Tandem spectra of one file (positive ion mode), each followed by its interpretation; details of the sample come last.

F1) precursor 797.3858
20-100%: m/z 74.0971 [C4H12N+] 300.0500 [C15H10NO6+] 376.1188 [C22H18NO5+] 404.1128 [C23H18NO6+]
5-20%: m/z 57.0706 [C4H9+] 95.0497 [C6H7O+] 95.0859 [C7H11+] 107.0860 [C8H11+] 109.0650 [C7H9O+] 123.0807 [C8H11O+] 151.0752 [C9H11O2+] 360.1244 [C22H18NO4+] 361.0939 386.1013 393.1218 394.1308 422.1234 [C23H20NO7+]
0-5%: m/z 69.0341 [C4H5O+] 93.0705 [C7H9+] 326.0659 [C17H12NO6+] 338.0661 [C18H12NO6+] 405.1246 [C26H17N2O3+]
Interpretation: Best ion formula, uncertain: C42H57N2O13+. This scan alone may not settle the call. (p = 0.76). Eluted at 11.4 min.

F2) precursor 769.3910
20-100%: m/z 74.0971 [C4H12N+] 95.0860 [C7H11+] 107.0859 [C8H11+] 109.0652 [C7H9O+] 111.0808 [C7H11O+] 123.0807 [C8H11O+] 151.0755 [C9H11O2+] 163.1119 [C11H15O+] 179.1068 [C11H15O2+] 272.0556 [C14H10NO5+]
5-20%: m/z 93.0704 [C7H9+] 95.0497 [C6H7O+] 109.1016 [C8H13+] 121.0652 [C8H9O+] 121.1014 [C9H13+] 135.0806 [C9H11O+] 137.0962 [C9H13O+] 145.1014 [C11H13+] 153.0914 [C9H13O2+] 161.0963 [C11H13O+] 191.1068 [C12H15O2+] 394.1293 [C22H20NO6+]
Interpretation: [M+H]+ of C41H56N2O12; a weak lead is CCCNCc1c2c(O)c3c(O)c(C)c4c(c3c1O)C(=O)C(C)(OC=CC(OC)C(C)C(OC(C)=O)C(C)C(O)C(C)C(O)C(C)C=CC=C(C)C(=O)N2)O4 or something close to it. (p = 0.52). Eluted at 11.6 min.
Candidates for C41H56N2O12 [M+H]+, with the chance of each: CCN(CC)C(=O)COc1cc2c(O)c3c(O)c(C)c4c(c13)C(=O)C(C)(OC=CC(OC)C(C)C(O)C(C)C(O)C(C)C(O)C(C)C=CC=C(C)C(=O)N2)O4: 0.29; CCCNCc1c2c(O)c3c(O)c(C)c4c(c3c1O)C(=O)C(C)(OC=CC(OC)C(C)C(OC(C)=O)C(C)C(O)C(C)C(O)C(C)C=CC=C(C)C(=O)N2)O4: 0.07; none of these: 0.64

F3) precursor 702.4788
20-100%: m/z 107.0859 [C8H11+] 125.0962 [C8H13O+] 149.0961 [C10H13O+] 281.1747 [C16H25O4+] 435.3106 [C26H43O5+] 475.3415
5-20%: m/z 89.0601 109.1015 [C8H13+] 123.0806 [C8H11O+] 125.0600 [C7H9O2+] 135.0805 [C9H11O+] 137.0961 [C9H13O+] 139.1117 [C9H15O+] 167.1064 [C10H15O2+] 261.1848 [C17H25O2+] 279.1951 [C17H27O3+] 293.2112 [C18H29O3+] 315.2313 333.2420 [C21H33O3+] 439.3238 457.3325 631.4202 [C37H59O8+ (loss of H9NO3)]
Interpretation: [M+NH4]+ of C37H64O11; a weak lead is CCC1(C2OC(C3OC(O)(CO)C(C)CC3C)CC2C)CCC(C2(C)CCC3(CC(OC)C(C)C(C(C)C(OC)C(C)C(=O)O)O3)O2)O1 or something close to it. Likely class: Fatty Acyls. (p = 0.52). Eluted at 12.0 min.

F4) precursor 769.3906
20-100%: m/z 74.0970 [C4H12N+] 95.0860 [C7H11+] 107.0859 [C8H11+] 109.0651 [C7H9O+] 111.0807 [C7H11O+] 123.0806 [C8H11O+] 135.0805 [C9H11O+] 151.0754 [C9H11O2+] 163.1117 [C11H15O+] 179.1067 [C11H15O2+] 272.0553 [C14H10NO5+]
5-20%: m/z 93.0703 [C7H9+] 95.0496 [C6H7O+] 109.1015 [C8H13+] 121.0649 [C8H9O+] 121.1014 [C9H13+] 137.0961 [C9H13O+] 145.1013 [C11H13+] 153.0911 [C9H13O2+] 161.0961 [C11H13O+] 191.1067 [C12H15O2+] 394.1287 [C22H20NO6+]
Interpretation: [M+H]+ of C41H56N2O12; a weak lead is CCCNCc1c2c(O)c3c(O)c(C)c4c(c3c1O)C(=O)C(C)(OC=CC(OC)C(C)C(OC(C)=O)C(C)C(O)C(C)C(O)C(C)C=CC=C(C)C(=O)N2)O4 or something close to it. (p = 0.52). Eluted at 11.7 min.
Candidates for C41H56N2O12 [M+H]+, with the chance of each: CCN(CC)C(=O)COc1cc2c(O)c3c(O)c(C)c4c(c13)C(=O)C(C)(OC=CC(OC)C(C)C(O)C(C)C(O)C(C)C(O)C(C)C=CC=C(C)C(=O)N2)O4: 0.29; CCCNCc1c2c(O)c3c(O)c(C)c4c(c3c1O)C(=O)C(C)(OC=CC(OC)C(C)C(OC(C)=O)C(C)C(O)C(C)C(O)C(C)C=CC=C(C)C(=O)N2)O4: 0.07; none of these: 0.64

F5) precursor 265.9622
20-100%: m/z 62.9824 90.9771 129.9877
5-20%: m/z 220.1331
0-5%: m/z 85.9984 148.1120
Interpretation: Likely inorganic or metal-containing ion. (p = 0.80). Eluted at 11.9 min.

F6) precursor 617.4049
20-100%: m/z 85.0290 [C4H5O2+] 107.0859 [C8H11+] 123.0807 [C8H11O+] 125.0963 [C8H13O+] 133.1013 [C10H13+] 149.0962 [C10H13O+] 161.0962 [C11H13O+]
5-20%: m/z 57.0342 [C3H5O+] 83.0861 [C6H11+] 93.0704 [C7H9+] 95.0861 [C7H11+] 109.1016 [C8H13+] 111.0808 [C7H11O+] 119.0858 [C9H11+] 121.0651 [C8H9O+] 121.1014 [C9H13+] 137.0962 [C9H13O+] 139.0755 [C8H11O2+] 139.1118 [C9H15O+] 151.1118 [C10H15O+] 167.1067 [C10H15O2+] 189.1275 [C13H17O+]
Interpretation: Best ion formula, uncertain: C36H57O8+. (p = 0.58). Eluted at 11.6 min.

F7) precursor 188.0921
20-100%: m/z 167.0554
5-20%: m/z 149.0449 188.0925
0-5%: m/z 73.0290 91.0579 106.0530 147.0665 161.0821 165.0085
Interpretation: Likely siloxane background ion. (p = 0.95). Eluted at 11.8 min.

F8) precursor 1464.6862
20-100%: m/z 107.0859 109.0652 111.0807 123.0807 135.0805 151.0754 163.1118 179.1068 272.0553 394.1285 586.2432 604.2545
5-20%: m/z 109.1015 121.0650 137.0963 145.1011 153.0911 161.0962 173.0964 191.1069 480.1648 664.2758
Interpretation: Fragments with one fitting formula: 163.1118 C11H15O+, 145.1011 C11H13+, 137.0963 C9H13O+, 135.0805 C9H11O+, 123.0807 C8H11O+, 121.0650 C8H9O+, 111.0807 C7H11O+, 109.1015 C8H13+, 109.0652 C7H9O+, 107.0859 C8H11+. Eluted at 11.6 min.

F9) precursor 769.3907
20-100%: m/z 74.0970 [C4H12N+] 95.0860 [C7H11+] 107.0859 [C8H11+] 109.0651 [C7H9O+] 111.0807 [C7H11O+] 123.0806 [C8H11O+] 135.0805 [C9H11O+] 151.0754 [C9H11O2+] 163.1117 [C11H15O+] 179.1066 [C11H15O2+] 272.0552 [C14H10NO5+]
5-20%: m/z 93.0703 [C7H9+] 95.0496 [C6H7O+] 109.1015 [C8H13+] 119.0857 [C9H11+] 121.0649 [C8H9O+] 137.0961 [C9H13O+] 145.1013 [C11H13+] 153.0910 [C9H13O2+] 161.0962 [C11H13O+] 191.1066 [C12H15O2+] 394.1285 [C22H20NO6+]
Interpretation: [M+H]+ of C41H56N2O12; a weak lead is CCCNCc1c2c(O)c3c(O)c(C)c4c(c3c1O)C(=O)C(C)(OC=CC(OC)C(C)C(OC(C)=O)C(C)C(O)C(C)C(O)C(C)C=CC=C(C)C(=O)N2)O4 or something close to it. (p = 0.52). Eluted at 11.9 min.
Candidates for C41H56N2O12 [M+H]+, with the chance of each: CCN(CC)C(=O)COc1cc2c(O)c3c(O)c(C)c4c(c13)C(=O)C(C)(OC=CC(OC)C(C)C(O)C(C)C(O)C(C)C(O)C(C)C=CC=C(C)C(=O)N2)O4: 0.29; CCCNCc1c2c(O)c3c(O)c(C)c4c(c3c1O)C(=O)C(C)(OC=CC(OC)C(C)C(OC(C)=O)C(C)C(O)C(C)C(O)C(C)C=CC=C(C)C(=O)N2)O4: 0.07; none of these: 0.64

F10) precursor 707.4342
20-100%: m/z 689.4235 [C37H62NaO10+ (loss of H2O)] 707.4340 [precursor]
5-20%: m/z 461.2873 [C25H42NaO6+] 475.3017 479.2983 [C25H44NaO7+] 515.3326 595.3964 675.4088 [C36H60NaO10+ (loss of CH4O)]
0-5%: m/z 74.0969 176.8522 303.3278 443.2781 [C25H40NaO5+] 489.2770 493.3141 [C26H46NaO7+] 497.3248 501.0307 538.7622 555.3653 613.4052 630.9391 657.3928 671.4115
Interpretation: [M+Na]+ of C37H64O11; a weak lead is CCC1(C2CCC(CC)(C3OC(C4OC(O)(CO)C(C)CC4C)CC3C)O2)CCC2(CC(O)C(C)C(C(C)C(OC)C(C)C(=O)O)O2)O1 or something close to it. Likely class: Fatty Acyls. (p = 0.52). Eluted at 11.6 min.
Candidates for C37H64O11 [M+Na]+, with the chance of each: CCC1(C2CCC(CC)(C3OC(C4OC(O)(CO)C(C)CC4C)CC3C)O2)CCC2(CC(O)C(C)C(C(C)C(OC)C(C)C(=O)O)O2)O1: 0.16; Kijimicin, CCC(O)C1(C)CC(C)C(O)(C2CC(C)C(C3(C)CCC(C4CCC5(O4)OC(C(C)C(OC)C(C)C(=O)O)C(C)C(OC)C5C)O3)O2)O1: 0.06; CCC1(C2OC(C3OC(O)(CO)C(C)CC3C)CC2C)CCC(C2(C)CCC3(CC(O)C(C)C(C(C)C(CCCC(=O)O)OC)O3)O2)O1: 0.06; CCC(C(=O)O)C(OC)C(C)C1OC2(CCC(C)(C3CCC(CC)(C4OC(C5OC(O)(CO)C(C)CC5C)CC4C)O3)O2)CC(O)C1C: 0.05; none of these: 0.67

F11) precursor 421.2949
20-100%: m/z 74.0970 93.0705 [C7H9+] 95.0861 [C7H11+] 107.0860 [C8H11+] 121.1016 [C9H13+] 123.0808 [C8H11O+] 125.0962 [C8H13O+] 137.0962 [C9H13O+] 139.1117 [C9H15O+] 149.0962 [C10H13O+] 167.1067 [C10H15O2+] 179.1437 [C12H19O+] 279.1950 [C17H27O3+ (loss of C8H14O2)]
5-20%: m/z 55.0187 [C3H3O+] 71.0860 [C5H11+] 81.0703 [C6H9+] 89.0602 99.0809 [C6H11O+] 109.1015 [C8H13+] 119.0860 [C9H11+] 155.1069 [C9H15O2+] 261.1844 [C17H25O2+ (loss of C8H16O3)]
Interpretation: Best ion formula, uncertain: C25H41O5+. (p = 0.76). Eluted at 11.6 min.

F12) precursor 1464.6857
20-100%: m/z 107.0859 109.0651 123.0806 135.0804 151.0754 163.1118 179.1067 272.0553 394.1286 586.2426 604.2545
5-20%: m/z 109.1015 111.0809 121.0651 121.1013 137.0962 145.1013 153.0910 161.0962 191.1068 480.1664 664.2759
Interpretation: Fragments with one fitting formula: 163.1118 C11H15O+, 145.1013 C11H13+, 137.0962 C9H13O+, 135.0804 C9H11O+, 123.0806 C8H11O+, 121.1013 C9H13+, 121.0651 C8H9O+, 111.0809 C7H11O+, 109.1015 C8H13+, 109.0651 C7H9O+, 107.0859 C8H11+. Eluted at 11.4 min.

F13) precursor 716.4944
20-100%: m/z 107.0859 [C8H11+] 125.0963 [C8H13O+] 149.0961 [C10H13O+] 279.1953 [C17H27O3+] 461.3260
5-20%: m/z 109.1015 [C8H13+] 121.0650 [C8H9O+] 121.1014 [C9H13+] 123.0807 [C8H11O+] 137.0962 [C9H13O+] 139.1118 [C9H15O+] 167.1067 [C10H15O2+] 179.1431 [C12H19O+] 189.1274 [C13H17O+] 217.1222 [C14H17O2+] 261.1848 [C17H25O2+] 267.1586 [C15H23O4+] 319.2265 [C20H31O3+] 403.2841 421.2945 [C25H41O5+] 443.3170 617.4047 [C36H57O8+ (loss of C2H13NO3)]
Interpretation: [M+NH4]+ of C38H66O11; a weak lead is CCC1(C2OC(C3OC(CO)(OC)C(C)CC3C)CC2C)CCC(C2(C)CCC3(CC(O)C(C)C(C(C)C(OC)C(C)C(=O)OC)O3)O2)O1 or something close to it. Likely class: Fatty Acyls. (p = 0.52). Eluted at 11.4 min.
Candidates for C38H66O11 [M+NH4]+, with the chance of each: CCC1(C2OC(C3OC(CO)(OC)C(C)CC3C)CC2C)CCC(C2(C)CCC3(CC(O)C(C)C(C(C)C(OC)C(C)C(=O)OC)O3)O2)O1: 0.11; CCOC1(CO)OC(C2CC(C)C(C3(CC)CCC(C4(C)CCC5(CC(O)C(C)C(C(C)C(OC)C(C)C(=O)O)O5)O4)O3)O2)C(C)CC1C: 0.04; none of these: 0.85

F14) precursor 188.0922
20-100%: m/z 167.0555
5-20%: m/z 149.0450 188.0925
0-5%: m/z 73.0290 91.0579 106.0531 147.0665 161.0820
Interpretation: Likely siloxane background ion. (p = 0.95). Eluted at 11.7 min.

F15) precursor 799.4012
20-100%: m/z 74.0970 [C4H12N+] 95.0859 [C7H11+] 107.0859 [C8H11+] 123.0807 [C8H11O+] 151.0753 [C9H11O2+] 163.1115 [C11H15O+] 179.1066 [C11H15O2+] 406.1289 [C23H20NO6+]
5-20%: m/z 57.0706 [C4H9+] 93.0703 [C7H9+] 95.0496 [C6H7O+] 109.0652 [C7H9O+] 109.1015 [C8H13+] 121.1017 [C9H13+] 135.0803 [C9H11O+] 137.0964 [C9H13O+] 145.1014 [C11H13+] 161.0963 [C11H13O+] 302.0659 [C15H12NO6+] 340.0807 352.0804 378.1390 [C15H24NO10+]
Interpretation: Best ion formula, uncertain: C42H59N2O13+. (p = 0.61). Eluted at 12.0 min.

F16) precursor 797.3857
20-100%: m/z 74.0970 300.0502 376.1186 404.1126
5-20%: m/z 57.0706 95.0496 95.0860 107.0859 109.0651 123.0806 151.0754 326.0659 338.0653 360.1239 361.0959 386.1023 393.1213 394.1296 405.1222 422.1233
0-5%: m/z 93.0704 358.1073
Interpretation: Fragments with one fitting formula: 123.0806 C8H11O+, 109.0651 C7H9O+, 107.0859 C8H11+, 95.0860 C7H11+, 95.0496 C6H7O+. Eluted at 11.6 min.

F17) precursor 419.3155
20-100%: m/z 57.0706 [C4H9+] 71.0861 [C5H11+] 85.1017 [C6H13+] 149.0233 [C8H5O3+]
0-5%: m/z 190.0506
Interpretation: Ion C26H43O4+, likely [M+H]+ of C26H42O4; structure open. Likely class: Benzene and substituted derivatives. (p = 0.99). Eluted at 11.8 min.
Candidates for C26H42O4 [M+H]+, with the chance of each: Diisononyl phthalate, CC(C)CCCCCCOC(=O)c1ccccc1C(=O)OCCCCCCC(C)C: 0.30; Bis(3,5,5-trimethylhexyl) phthalate, CC(CCOC(=O)c1ccccc1C(=O)OCCC(C)CC(C)(C)C)CC(C)(C)C: 0.05; bis(2,4-dimethylheptyl) benzene-1,2-dicarboxylate, CCCC(C)CC(C)COC(=O)c1ccccc1C(=O)OCC(C)CC(C)CCC: 0.03; none of these: 0.62

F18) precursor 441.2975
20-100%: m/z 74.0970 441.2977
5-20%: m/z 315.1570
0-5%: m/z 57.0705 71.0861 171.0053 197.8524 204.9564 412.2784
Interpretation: Ion formula C26H42NaO4+; adduct and structure open. Eluted at 11.7 min.

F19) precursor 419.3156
20-100%: m/z 57.0706 [C4H9+] 71.0862 [C5H11+] 85.1017 [C6H13+] 149.0234 [C8H5O3+]
0-5%: m/z 167.0340
Interpretation: Ion C26H43O4+, likely [M+H]+ of C26H42O4; structure open. Likely class: Benzene and substituted derivatives. (p = 0.98). Eluted at 11.6 min.
Candidates for C26H42O4 [M+H]+, with the chance of each: Diisononyl phthalate, CC(C)CCCCCCOC(=O)c1ccccc1C(=O)OCCCCCCC(C)C: 0.30; Bis(3,5,5-trimethylhexyl) phthalate, CC(CCOC(=O)c1ccccc1C(=O)OCCC(C)CC(C)(C)C)CC(C)(C)C: 0.05; bis(2,4-dimethylheptyl) benzene-1,2-dicarboxylate, CCCC(C)CC(C)COC(=O)c1ccccc1C(=O)OCC(C)CC(C)CCC: 0.03; none of these: 0.62

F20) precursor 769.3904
20-100%: m/z 74.0970 [C4H12N+] 85.0765 [C4H9N2+] 95.0860 [C7H11+] 99.0921 [C5H11N2+] 123.0811 [C8H11O+] 151.0753 [C9H11O2+]
5-20%: m/z 58.0657 [C3H8N+] 82.0656 [C5H8N+] 95.0490 [C6H7O+] 97.0763 [C5H9N2+] 98.0713 107.0858 [C8H11+] 109.0652 [C7H9O+] 111.0808 [C7H11O+] 125.0961 [C8H13O+] 135.0807 [C9H11O+] 163.1118 [C11H15O+] 179.1067 [C11H15O2+] 191.1068 [C12H15O2+] 218.2125 [C12H28NO2+] 272.0551 [C14H10NO5+] 394.1265
Interpretation: [M+H]+ of C41H56N2O12; a weak lead is CCCNCc1c2c(O)c3c(O)c(C)c4c(c3c1O)C(=O)C(C)(OC=CC(OC)C(C)C(OC(C)=O)C(C)C(O)C(C)C(O)C(C)C=CC=C(C)C(=O)N2)O4 or something close to it. (p = 0.50). Eluted at 11.5 min.

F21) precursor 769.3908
20-100%: m/z 74.0970 [C4H12N+] 95.0860 [C7H11+] 107.0859 [C8H11+] 109.0651 [C7H9O+] 111.0807 [C7H11O+] 123.0807 [C8H11O+] 135.0805 [C9H11O+] 151.0754 [C9H11O2+] 163.1117 [C11H15O+] 179.1067 [C11H15O2+] 272.0553 [C14H10NO5+]
5-20%: m/z 93.0704 [C7H9+] 95.0497 [C6H7O+] 109.1015 [C8H13+] 121.0650 [C8H9O+] 121.1014 [C9H13+] 137.0961 [C9H13O+] 145.1012 [C11H13+] 161.0962 [C11H13O+] 173.0964 [C12H13O+] 191.1068 [C12H15O2+] 394.1288 [C22H20NO6+]
Interpretation: [M+H]+ of C41H56N2O12; a weak lead is CCCNCc1c2c(O)c3c(O)c(C)c4c(c3c1O)C(=O)C(C)(OC=CC(OC)C(C)C(OC(C)=O)C(C)C(O)C(C)C(O)C(C)C=CC=C(C)C(=O)N2)O4 or something close to it. (p = 0.52). Eluted at 11.4 min.
Candidates for C41H56N2O12 [M+H]+, with the chance of each: CCN(CC)C(=O)COc1cc2c(O)c3c(O)c(C)c4c(c13)C(=O)C(C)(OC=CC(OC)C(C)C(O)C(C)C(O)C(C)C(O)C(C)C=CC=C(C)C(=O)N2)O4: 0.29; CCCNCc1c2c(O)c3c(O)c(C)c4c(c3c1O)C(=O)C(C)(OC=CC(OC)C(C)C(OC(C)=O)C(C)C(O)C(C)C(O)C(C)C=CC=C(C)C(=O)N2)O4: 0.07; none of these: 0.64

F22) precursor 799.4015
20-100%: m/z 74.0970 [C4H12N+] 95.0860 [C7H11+] 107.0859 [C8H11+] 123.0807 [C8H11O+] 151.0755 [C9H11O2+] 163.1118 [C11H15O+] 179.1067 [C11H15O2+] 406.1283 [C23H20NO6+]
5-20%: m/z 57.0706 [C4H9+] 93.0704 [C7H9+] 95.0496 [C6H7O+] 109.0652 [C7H9O+] 109.1016 [C8H13+] 135.0808 [C9H11O+] 137.0962 [C9H13O+] 145.1011 [C11H13+] 147.1169 [C11H15+] 161.0960 [C11H13O+] 191.1065 [C12H15O2+] 302.0656 [C15H12NO6+] 340.0815 [C18H14NO6+] 352.0820 [C19H14NO6+]
Interpretation: Best ion formula, uncertain: C42H59N2O13+. (p = 0.61). Eluted at 11.9 min.

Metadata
MS platform: Q Exactive HF
Preparation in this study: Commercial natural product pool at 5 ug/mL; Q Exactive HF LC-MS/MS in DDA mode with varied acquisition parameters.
Method: DDA, AGC target 5E5
Material: commercial natural products pool
Dose: 5 ug/mL
Data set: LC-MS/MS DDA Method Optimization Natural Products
